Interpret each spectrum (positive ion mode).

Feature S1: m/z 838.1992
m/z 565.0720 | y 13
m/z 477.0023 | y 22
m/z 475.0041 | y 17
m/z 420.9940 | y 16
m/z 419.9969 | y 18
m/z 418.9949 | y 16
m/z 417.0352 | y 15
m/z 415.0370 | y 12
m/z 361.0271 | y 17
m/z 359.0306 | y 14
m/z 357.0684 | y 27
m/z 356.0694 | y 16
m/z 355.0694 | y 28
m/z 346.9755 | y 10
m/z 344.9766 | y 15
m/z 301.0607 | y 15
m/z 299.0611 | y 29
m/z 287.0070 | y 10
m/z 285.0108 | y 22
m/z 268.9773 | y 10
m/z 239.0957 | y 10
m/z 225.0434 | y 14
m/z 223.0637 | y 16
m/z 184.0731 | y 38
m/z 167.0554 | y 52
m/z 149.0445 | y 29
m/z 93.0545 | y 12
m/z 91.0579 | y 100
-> Likely siloxane background ion. Eluted at 5.9 min.

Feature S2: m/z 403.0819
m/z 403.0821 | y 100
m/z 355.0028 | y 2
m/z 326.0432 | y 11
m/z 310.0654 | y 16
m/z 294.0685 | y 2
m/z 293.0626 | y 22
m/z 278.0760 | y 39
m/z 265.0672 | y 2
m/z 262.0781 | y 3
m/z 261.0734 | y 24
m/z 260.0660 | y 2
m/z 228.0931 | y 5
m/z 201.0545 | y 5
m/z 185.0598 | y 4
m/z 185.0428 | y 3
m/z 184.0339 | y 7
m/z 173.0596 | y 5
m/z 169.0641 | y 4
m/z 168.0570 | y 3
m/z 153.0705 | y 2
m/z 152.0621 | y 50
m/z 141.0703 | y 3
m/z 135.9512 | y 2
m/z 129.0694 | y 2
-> Ion C24H19O2S2+, likely [M+H]+ of C24H18O2S2; structure open. Likely class: Benzene and substituted derivatives. Eluted at 5.4 min.
Fragment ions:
129.0694 = C10H9+
141.0703 = C11H9+
152.0621 = C12H8+•
153.0705 = C12H9+
173.0596 = C11H9O2+
184.0339 = C12H8S+•
185.0428 = C12H9S+
185.0598 = C12H9O2+
261.0734 = C18H13S+
278.0760 = C18H14OS+•
293.0626 = C18H13O2S+
326.0432 = C18H14O2S2+•
403.0821 = C24H19O2S2+ (precursor)
Structure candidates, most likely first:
1-(benzenesulfinyl)-4-[4-(benzenesulfinyl)phenyl]benzene, O=S(c1ccccc1)c1ccc(-c2ccc(S(=O)c3ccccc3)cc2)cc1 as [M+H]+ 44%
O=S(c1ccccc1)c1ccc([S+](=O)(c2ccccc2)c2ccccc2)cc1 as [M]+ (in silico) 4%
none of these 52%

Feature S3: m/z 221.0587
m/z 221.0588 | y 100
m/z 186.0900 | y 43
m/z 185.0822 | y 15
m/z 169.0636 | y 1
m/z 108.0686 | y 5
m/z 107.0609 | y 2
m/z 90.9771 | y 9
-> Ion C10H10ClN4+, likely [M+H]+ of C10H9ClN4; structure open. Eluted at 3.7 min.
Fragment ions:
107.0609 = C6H7N2+
108.0686 = C6H8N2+•
185.0822 = C10H9N4+ loss of HCl
186.0900 = C10H10N4+•
221.0588 = C10H10ClN4+ (precursor)
Structure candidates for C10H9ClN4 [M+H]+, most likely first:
4-N-(6-chloropyridazin-3-yl)benzene-1,4-diamine, Nc1ccc(Nc2ccc(Cl)nn2)cc1 7%
Nc1ccc(Nc2nccc(Cl)n2)cc1 (in silico) 6%
4-N-(5-chloropyrimidin-2-yl)benzene-1,4-diamine, Nc1ccc(Nc2ncc(Cl)cn2)cc1 6%
none of these 81%

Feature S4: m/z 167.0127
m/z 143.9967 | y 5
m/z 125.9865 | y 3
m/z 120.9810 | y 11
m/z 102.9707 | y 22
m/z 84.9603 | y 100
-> Probably not a sample metabolite as such: calcium adduct ion, CaC5H7N2O2+. Eluted at 3.8 min.

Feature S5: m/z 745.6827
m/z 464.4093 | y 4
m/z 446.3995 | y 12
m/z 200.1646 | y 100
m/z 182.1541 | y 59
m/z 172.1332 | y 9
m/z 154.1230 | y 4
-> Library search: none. Formula candidates: C47H89N2O4+ (97% of fragment height). Eluted at 6.1 min.

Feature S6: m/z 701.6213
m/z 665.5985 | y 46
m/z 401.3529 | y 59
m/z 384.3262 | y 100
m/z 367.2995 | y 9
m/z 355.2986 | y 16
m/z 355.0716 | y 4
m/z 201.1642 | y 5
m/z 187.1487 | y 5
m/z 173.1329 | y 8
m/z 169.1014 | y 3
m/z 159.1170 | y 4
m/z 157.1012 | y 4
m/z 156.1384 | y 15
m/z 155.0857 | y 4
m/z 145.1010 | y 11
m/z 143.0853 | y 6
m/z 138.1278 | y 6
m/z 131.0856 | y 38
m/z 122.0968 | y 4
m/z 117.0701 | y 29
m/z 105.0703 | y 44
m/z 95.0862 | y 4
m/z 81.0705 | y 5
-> Tentatively CCCCCCC(O)CCCCCCCCCCC(=O)NCc1cccc(CNC(=O)CCCCCCCCCCC(O)CCCCCC)c1 or a related isomer (C44H80N2O4, [M+H]+). Likely class: Fatty Acyls. Eluted at 6.3 min.
Fragment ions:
81.0705 = C6H9+
105.0703 = C8H9+
117.0701 = C9H9+
122.0968 = C8H12N+
131.0856 = C10H11+
138.1278 = C9H16N+
143.0853 = C11H11+
145.1010 = C11H13+
155.0857 = C12H11+
156.1384 = C9H18NO+
157.1012 = C12H13+
173.1329 = C13H17+
187.1487 = C14H19+
201.1642 = C15H21+
355.2986 = C20H39N2O3+
367.2995 = C26H39O+
384.3262 = C26H42NO+
401.3529 = C26H45N2O+
665.5985 = C44H77N2O2+ loss of 2 H2O
Structure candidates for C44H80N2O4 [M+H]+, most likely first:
CCCCCCC(O)CCCCCCCCCCC(=O)NCc1cccc(CNC(=O)CCCCCCCCCCC(O)CCCCCC)c1 52%
none of these 48%

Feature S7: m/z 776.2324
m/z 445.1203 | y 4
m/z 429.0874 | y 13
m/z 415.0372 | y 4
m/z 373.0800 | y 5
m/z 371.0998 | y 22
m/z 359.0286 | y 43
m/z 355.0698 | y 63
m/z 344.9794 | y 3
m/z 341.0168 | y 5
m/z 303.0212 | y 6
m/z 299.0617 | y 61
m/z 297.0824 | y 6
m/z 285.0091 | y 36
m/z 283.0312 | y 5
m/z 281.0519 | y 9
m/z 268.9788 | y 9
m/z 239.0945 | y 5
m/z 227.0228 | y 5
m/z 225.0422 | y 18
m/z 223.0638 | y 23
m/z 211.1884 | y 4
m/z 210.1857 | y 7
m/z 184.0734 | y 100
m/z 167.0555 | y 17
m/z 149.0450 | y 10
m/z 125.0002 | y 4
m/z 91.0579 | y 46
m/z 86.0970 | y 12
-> Likely siloxane background ion. Eluted at 6.0 min.

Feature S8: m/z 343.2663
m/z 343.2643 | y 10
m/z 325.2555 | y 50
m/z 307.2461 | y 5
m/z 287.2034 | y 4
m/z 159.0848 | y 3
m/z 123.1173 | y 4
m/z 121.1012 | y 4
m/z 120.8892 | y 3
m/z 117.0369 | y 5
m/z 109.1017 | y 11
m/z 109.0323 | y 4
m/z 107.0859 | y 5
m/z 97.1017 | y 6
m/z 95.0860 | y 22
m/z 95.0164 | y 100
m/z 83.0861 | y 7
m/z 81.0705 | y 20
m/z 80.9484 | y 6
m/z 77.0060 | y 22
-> Ion C20H39O2S+, likely [M+H]+ of C20H38O2S; structure open. Eluted at 5.5 min.
Fragment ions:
77.0060 = C2H5OS+
81.0705 = C6H9+
83.0861 = C6H11+
95.0164 = C2H7O2S+
95.0860 = C7H11+
97.1017 = C7H13+
107.0859 = C8H11+
109.1017 = C8H13+
117.0369 = C5H9OS+
121.1012 = C9H13+
287.2034 = C16H31O2S+ loss of C4H8
307.2461 = C20H35S+ loss of 2 H2O
325.2555 = C20H37OS+ loss of H2O
343.2643 = C20H39O2S+ (precursor)
Structure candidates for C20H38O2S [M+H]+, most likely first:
CCCCCC=CCC=CCCCCCCCCS(=O)CCO (in silico) 18%
none of these 82%

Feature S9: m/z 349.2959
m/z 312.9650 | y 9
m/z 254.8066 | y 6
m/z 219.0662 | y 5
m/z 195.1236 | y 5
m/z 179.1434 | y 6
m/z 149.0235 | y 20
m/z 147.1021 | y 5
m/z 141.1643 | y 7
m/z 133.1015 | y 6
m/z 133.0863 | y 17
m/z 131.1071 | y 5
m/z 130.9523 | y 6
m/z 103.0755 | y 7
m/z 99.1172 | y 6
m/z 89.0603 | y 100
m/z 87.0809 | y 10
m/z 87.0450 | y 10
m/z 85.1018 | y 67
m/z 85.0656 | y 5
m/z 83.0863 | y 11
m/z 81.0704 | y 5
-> Ion C19H41O5+, likely [M+H]+ of C19H40O5; structure open. Likely class: Organooxygen compounds. Eluted at 6.0 min.
Fragment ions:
81.0704 = C6H9+
83.0863 = C6H11+
85.0656 = C5H9O+
85.1018 = C6H13+
87.0450 = C4H7O2+
87.0809 = C5H11O+
99.1172 = C7H15+
103.0755 = C5H11O2+
131.1071 = C7H15O2+
133.1015 = C10H13+
141.1643 = C10H21+
147.1021 = C7H15O3+
179.1434 = C12H19O+
195.1236 = C8H19O5+
Structure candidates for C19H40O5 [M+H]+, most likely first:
CCCCCCCCCCOCCOCCOCCOCC(C)O (in silico) 8%
CCCCCCCCCCOCC(C)OCCOCCOCCO (in silico) 3%
CCCCCCCCCCOCCOCCOCCOCCCO (in silico) 3%
none of these 86%

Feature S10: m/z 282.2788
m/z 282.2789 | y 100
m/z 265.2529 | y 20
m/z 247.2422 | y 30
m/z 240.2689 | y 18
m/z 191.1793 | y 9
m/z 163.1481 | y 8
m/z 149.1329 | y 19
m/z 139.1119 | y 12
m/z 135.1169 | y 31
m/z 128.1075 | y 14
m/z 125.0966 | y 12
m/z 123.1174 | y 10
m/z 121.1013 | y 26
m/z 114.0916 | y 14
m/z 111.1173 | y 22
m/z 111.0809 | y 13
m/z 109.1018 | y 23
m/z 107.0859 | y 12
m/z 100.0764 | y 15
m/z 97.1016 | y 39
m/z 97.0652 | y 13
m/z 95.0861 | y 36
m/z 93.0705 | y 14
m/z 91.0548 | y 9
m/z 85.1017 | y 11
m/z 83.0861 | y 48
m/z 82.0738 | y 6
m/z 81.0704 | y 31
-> Tentatively the lipid FA 18:1 amide (C18H35NO, [M+H]+). Eluted at 5.8 min.
Fragment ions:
81.0704 = C6H9+
83.0861 = C6H11+
85.1017 = C6H13+
91.0548 = C7H7+
93.0705 = C7H9+
95.0861 = C7H11+
97.0652 = C6H9O+
97.1016 = C7H13+
100.0764 = C5H10NO+
107.0859 = C8H11+
109.1018 = C8H13+
111.0809 = C7H11O+
111.1173 = C8H15+
114.0916 = C6H12NO+
121.1013 = C9H13+
123.1174 = C9H15+
125.0966 = C8H13O+
128.1075 = C7H14NO+
135.1169 = C10H15+
139.1119 = C9H15O+
149.1329 = C11H17+
240.2689 = C16H34N+ loss of C2H2O
247.2422 = C18H31+ loss of H2O + NH3
265.2529 = C18H33O+ loss of NH3
282.2789 = C18H36NO+ (precursor)

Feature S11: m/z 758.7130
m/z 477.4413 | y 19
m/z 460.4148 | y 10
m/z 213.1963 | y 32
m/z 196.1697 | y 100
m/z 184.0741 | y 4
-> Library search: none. Formula candidates: C48H92N3O3+ (94% of fragment height). The first would be C48H91N3O3 as [M+H]+. Under C48H92N3O3+: peaks explained: 477.4413 C30H57N2O2+, 460.4148 C30H54NO2+, 213.1963 C12H25N2O+, 196.1697 C12H22NO+. Eluted at 5.9 min.

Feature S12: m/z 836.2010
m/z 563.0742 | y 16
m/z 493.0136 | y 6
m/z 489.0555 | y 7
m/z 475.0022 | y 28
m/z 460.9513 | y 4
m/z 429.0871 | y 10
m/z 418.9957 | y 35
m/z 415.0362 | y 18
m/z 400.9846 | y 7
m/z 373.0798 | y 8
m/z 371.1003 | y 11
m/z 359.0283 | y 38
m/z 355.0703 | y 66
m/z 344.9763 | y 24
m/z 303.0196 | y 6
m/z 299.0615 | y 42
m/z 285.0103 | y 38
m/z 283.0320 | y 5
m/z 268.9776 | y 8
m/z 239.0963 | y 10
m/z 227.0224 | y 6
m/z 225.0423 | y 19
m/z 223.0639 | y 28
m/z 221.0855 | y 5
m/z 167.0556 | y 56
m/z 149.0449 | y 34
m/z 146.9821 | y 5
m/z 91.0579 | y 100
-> Likely siloxane background ion. Eluted at 6.0 min.

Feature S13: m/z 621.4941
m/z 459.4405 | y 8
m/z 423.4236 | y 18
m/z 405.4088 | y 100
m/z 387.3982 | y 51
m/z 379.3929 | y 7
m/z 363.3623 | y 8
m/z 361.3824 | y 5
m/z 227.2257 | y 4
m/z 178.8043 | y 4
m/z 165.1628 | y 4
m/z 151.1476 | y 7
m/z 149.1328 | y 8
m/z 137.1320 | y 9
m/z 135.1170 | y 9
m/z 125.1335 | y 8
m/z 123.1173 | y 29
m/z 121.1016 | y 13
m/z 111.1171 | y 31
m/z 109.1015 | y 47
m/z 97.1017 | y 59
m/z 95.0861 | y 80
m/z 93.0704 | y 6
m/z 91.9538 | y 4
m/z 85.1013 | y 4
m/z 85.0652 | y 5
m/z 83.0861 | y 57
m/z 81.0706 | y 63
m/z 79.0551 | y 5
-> The ion is C34H69O9+. Likely class: Fatty Acyls. Eluted at 6.3 min.
Fragment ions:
79.0551 = C6H7+
81.0706 = C6H9+
83.0861 = C6H11+
85.0652 = C5H9O+
85.1013 = C6H13+
93.0704 = C7H9+
95.0861 = C7H11+
97.1017 = C7H13+
109.1015 = C8H13+
111.1171 = C8H15+
121.1016 = C9H13+
123.1173 = C9H15+
125.1335 = C9H17+
135.1170 = C10H15+
137.1320 = C10H17+
149.1328 = C11H17+
379.3929 = C26H51O+
459.4405 = C28H59O4+

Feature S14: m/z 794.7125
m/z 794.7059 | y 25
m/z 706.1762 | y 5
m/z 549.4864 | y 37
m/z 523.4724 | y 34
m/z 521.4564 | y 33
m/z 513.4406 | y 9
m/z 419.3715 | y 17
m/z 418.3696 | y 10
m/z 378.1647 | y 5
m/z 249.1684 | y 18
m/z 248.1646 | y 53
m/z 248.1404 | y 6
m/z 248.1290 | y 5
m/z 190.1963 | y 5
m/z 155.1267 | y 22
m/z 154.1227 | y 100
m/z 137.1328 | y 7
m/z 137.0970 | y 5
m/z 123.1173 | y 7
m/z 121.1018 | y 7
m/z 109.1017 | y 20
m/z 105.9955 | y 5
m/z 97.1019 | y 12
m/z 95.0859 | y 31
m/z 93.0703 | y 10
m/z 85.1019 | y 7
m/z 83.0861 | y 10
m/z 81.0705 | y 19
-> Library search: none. No confident formula. Low-mass fragments fit 137.1328 C10H17+, 137.0970 C9H13O+, 123.1173 C9H15+, 121.1018 C9H13+, 109.1017 C8H13+, 97.1019 C7H13+, 95.0859 C7H11+, 93.0703 C7H9+, 85.1019 C6H13+, 83.0861 C6H11+, 81.0705 C6H9+. Eluted at 6.1 min.

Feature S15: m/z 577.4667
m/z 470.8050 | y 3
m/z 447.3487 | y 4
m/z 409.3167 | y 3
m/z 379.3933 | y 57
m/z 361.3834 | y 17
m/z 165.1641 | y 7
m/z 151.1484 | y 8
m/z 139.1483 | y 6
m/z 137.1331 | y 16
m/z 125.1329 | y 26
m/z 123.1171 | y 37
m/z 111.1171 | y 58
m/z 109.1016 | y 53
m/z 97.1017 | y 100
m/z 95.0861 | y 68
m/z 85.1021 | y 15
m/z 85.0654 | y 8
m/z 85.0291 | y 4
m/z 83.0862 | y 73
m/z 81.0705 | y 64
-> Likely CC(O)CCCCCCCCCCCCCCCCCCCCCC(O)CCOC1OC(CO)C(O)C(O)C1O or a close isomer (C32H64O8, [M+H]+). Likely class: Fatty Acyls. Eluted at 6.3 min.
Fragment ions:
81.0705 = C6H9+
83.0862 = C6H11+
85.0291 = C4H5O2+
85.0654 = C5H9O+
85.1021 = C6H13+
95.0861 = C7H11+
97.1017 = C7H13+
109.1016 = C8H13+
111.1171 = C8H15+
123.1171 = C9H15+
125.1329 = C9H17+
137.1331 = C10H17+
139.1483 = C10H19+
151.1484 = C11H19+
165.1641 = C12H21+
379.3933 = C26H51O+
Structure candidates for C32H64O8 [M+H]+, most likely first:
CC(O)CCCCCCCCCCCCCCCCCCCCCC(O)CCOC1OC(CO)C(O)C(O)C1O 77%
none of these 23%

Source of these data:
Instrument: Q Exactive
Preparation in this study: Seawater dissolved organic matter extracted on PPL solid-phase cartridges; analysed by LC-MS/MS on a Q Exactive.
Sample: run type: pooled QC
Study: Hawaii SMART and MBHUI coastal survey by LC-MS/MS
Keywords: DOM, Hawaii, Non-targeted LC-MS/MS
Repository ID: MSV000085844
